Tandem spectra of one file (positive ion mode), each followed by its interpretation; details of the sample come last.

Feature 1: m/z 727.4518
mass=113.1369;height=32,mass=137.0035;height=30,mass=154.9120;height=31,mass=168.8247;height=30,mass=212.1631;height=30 (C12H22NO2+),mass=450.4005;height=41,mass=519.3375;height=44,mass=634.5203;height=31,mass=692.4196;height=57,mass=709.4387;height=168 (C41H61N2O8+ loss of H2O),mass=710.4446;height=182 (C41H62N2O8+•),mass=727.4486;height=999 (C41H63N2O9+ precursor)
Annotation: Likely formula C41H62N2O9 ([M+H]+, ion C41H63N2O9+). This scan alone may not settle the call. Retention time: 7.3 min.

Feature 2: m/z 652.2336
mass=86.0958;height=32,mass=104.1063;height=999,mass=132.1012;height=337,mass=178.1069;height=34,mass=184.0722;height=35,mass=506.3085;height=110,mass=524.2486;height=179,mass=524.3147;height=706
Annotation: Low-mass fragments fit 132.1012 C6H14NO2+, 104.1063 C5H14NO+. Possible markers: 104.1063 (choline). Retention time: 7.4 min.

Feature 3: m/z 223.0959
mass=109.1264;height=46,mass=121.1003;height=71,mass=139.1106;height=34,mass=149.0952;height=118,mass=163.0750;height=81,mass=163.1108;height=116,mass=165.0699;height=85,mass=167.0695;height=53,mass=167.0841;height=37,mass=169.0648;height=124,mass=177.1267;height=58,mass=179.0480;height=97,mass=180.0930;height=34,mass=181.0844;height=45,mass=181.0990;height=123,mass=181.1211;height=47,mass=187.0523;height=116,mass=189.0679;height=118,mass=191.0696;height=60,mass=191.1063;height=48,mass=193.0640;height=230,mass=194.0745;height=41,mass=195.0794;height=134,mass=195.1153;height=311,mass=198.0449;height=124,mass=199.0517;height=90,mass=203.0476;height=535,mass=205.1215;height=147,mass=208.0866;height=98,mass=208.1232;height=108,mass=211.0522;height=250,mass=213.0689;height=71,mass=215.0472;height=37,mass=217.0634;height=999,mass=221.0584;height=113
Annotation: Composition C12H15O4+; not identified further. This scan alone may not settle the call. Retention time: 7.8 min.

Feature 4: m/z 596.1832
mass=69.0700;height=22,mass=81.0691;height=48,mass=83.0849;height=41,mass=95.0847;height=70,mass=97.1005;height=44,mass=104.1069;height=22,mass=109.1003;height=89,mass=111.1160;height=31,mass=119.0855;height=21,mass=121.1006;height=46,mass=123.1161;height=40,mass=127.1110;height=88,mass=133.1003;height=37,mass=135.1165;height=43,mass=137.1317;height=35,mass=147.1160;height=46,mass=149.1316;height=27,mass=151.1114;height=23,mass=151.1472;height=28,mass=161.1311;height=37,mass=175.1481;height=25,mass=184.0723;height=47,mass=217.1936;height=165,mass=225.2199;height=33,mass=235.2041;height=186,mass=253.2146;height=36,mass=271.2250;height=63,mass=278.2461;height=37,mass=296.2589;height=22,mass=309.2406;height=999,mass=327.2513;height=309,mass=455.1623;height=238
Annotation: Precursor loses C2H8NO4P to 455.1623. Low-mass fragments fit 127.1110 C8H15O+, 109.1003 C8H13+, 95.0847 C7H11+. Retention time: 7.9 min.

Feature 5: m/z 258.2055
mass=109.0657;height=24,mass=132.1202;height=24,mass=147.1169;height=43 (C11H15+),mass=148.0571;height=24,mass=156.0563;height=44,mass=163.1472;height=171 (C12H19+ loss of C2H9NO3),mass=173.1312;height=71 (C13H17+ loss of CH11NO3),mass=180.1738;height=96 (C12H22N+ loss of C2H6O3),mass=181.1581;height=95 (C12H21O+ loss of C2H7NO2),mass=190.0407;height=73,mass=198.1841;height=50 (C12H24NO+ loss of C2H4O2),mass=208.1681;height=89 (C13H22NO+ loss of CH6O2),mass=212.2361;height=58,mass=214.0405;height=256,mass=216.1091;height=42,mass=222.0453;height=106,mass=226.1790;height=999 (C13H24NO2+ loss of CH4O),mass=227.1312;height=25,mass=227.1631;height=51 (C13H23O3+ loss of CH5N),mass=228.0563;height=57,mass=230.1160;height=27,mass=232.0504;height=27,mass=234.0423;height=27,mass=238.0403;height=196,mass=242.0351;height=185,mass=243.1151;height=88,mass=246.0471;height=41,mass=250.0416;height=24,mass=254.0132;height=38,mass=255.0225;height=104
Annotation: Likely formula C14H27NO3 ([M+H]+, ion C14H28NO3+). This scan alone may not settle the call. Retention time: 8.0 min.

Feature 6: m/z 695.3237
mass=184.0722;height=18,mass=347.0922;height=36 (C12H20NaO10+),mass=421.1277;height=8,mass=533.2686;height=367 (C27H42NaO9+),mass=534.2720;height=108,mass=535.2790;height=17,mass=695.3203;height=999 (C33H52NaO14+ precursor)
Annotation: Best ion formula, uncertain: C33H52NaO14+. Retention time: 8.2 min.

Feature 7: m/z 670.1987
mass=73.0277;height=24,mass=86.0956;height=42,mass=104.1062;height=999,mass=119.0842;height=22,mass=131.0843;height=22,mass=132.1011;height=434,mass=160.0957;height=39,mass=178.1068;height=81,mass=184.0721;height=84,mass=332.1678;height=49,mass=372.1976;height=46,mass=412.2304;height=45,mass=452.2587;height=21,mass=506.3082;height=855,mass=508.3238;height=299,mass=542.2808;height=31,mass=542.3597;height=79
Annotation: Low-mass fragments fit 132.1011 C6H14NO2+, 104.1062 C5H14NO+. Possible markers: 104.1062 (choline). Retention time: 8.5 min.

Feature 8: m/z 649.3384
mass=184.0726;height=9,mass=347.0927;height=16 (C12H20NaO10+),mass=487.2845;height=151 (C23H44NaO9+),mass=488.2879;height=34,mass=489.2920;height=6,mass=577.3524;height=5,mass=649.3361;height=999 (C29H54NaO14+ precursor)
Annotation: Likely formula C29H54O14 ([M+Na]+, ion C29H54NaO14+). Retention time: 8.5 min.

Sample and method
Source given for the study: environmental samples
Mass spectrometer: LTQ Orbitrap Elite
Material: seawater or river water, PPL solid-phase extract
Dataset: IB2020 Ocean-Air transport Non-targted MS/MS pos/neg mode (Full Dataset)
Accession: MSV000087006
